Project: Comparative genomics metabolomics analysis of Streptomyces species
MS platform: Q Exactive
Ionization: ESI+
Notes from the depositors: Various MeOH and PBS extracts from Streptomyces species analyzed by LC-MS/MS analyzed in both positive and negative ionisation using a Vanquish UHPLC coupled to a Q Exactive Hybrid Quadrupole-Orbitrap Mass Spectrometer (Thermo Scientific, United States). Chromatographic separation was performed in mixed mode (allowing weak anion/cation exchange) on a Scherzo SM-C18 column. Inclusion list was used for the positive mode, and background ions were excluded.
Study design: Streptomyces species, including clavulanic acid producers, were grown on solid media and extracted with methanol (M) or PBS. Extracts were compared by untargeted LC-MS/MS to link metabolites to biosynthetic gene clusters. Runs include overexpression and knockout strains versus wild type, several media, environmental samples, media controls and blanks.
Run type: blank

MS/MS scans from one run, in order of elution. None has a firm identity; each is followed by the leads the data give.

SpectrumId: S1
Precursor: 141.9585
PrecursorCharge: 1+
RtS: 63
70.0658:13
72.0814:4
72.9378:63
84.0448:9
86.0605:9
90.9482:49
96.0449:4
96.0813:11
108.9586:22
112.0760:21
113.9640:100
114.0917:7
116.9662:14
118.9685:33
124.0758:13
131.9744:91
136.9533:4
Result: Reads as inorganic or metal-containing ion. (p = 0.80)

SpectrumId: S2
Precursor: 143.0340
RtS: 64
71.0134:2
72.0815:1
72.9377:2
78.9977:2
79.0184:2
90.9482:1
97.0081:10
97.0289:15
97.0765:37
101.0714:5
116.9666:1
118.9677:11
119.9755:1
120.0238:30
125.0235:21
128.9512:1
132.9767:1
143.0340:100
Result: C6H7O4+; most likely C6H6O4 as [M+H]+. No structure assigned.

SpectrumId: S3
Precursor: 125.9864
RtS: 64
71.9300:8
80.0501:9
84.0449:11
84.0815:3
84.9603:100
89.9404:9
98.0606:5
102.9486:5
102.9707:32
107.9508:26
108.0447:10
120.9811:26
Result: Reads as inorganic or metal-containing ion. (p = 0.80)

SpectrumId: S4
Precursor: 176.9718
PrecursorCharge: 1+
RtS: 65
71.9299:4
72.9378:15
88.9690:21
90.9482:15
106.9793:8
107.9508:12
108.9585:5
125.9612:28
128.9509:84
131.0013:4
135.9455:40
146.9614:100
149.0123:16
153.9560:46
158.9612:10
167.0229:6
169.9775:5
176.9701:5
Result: Reads as inorganic or metal-containing ion. (p = 0.80)

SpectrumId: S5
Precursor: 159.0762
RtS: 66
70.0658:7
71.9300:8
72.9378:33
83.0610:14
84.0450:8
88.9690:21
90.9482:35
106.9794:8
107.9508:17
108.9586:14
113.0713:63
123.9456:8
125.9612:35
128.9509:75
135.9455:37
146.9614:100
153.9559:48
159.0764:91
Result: The ion is C6H11N2O3+. Much of the strong signal is not assigned to this ion.

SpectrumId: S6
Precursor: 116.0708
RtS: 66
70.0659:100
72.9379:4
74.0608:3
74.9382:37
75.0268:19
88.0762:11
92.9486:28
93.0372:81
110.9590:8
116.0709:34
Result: Likely Proline, O=C(O)C1CCCN1 (C5H9NO2, [M+H]+). Much of the strong signal is not assigned to this ion.

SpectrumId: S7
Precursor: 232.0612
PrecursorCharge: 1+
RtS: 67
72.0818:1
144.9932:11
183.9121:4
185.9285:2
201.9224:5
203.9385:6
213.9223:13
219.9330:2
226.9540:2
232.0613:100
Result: Ion formula probably C7H15NNaO4S+.

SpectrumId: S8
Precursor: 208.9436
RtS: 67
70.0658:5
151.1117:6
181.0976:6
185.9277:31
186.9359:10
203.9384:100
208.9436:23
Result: Reads as inorganic or metal-containing ion. (p = 0.80)
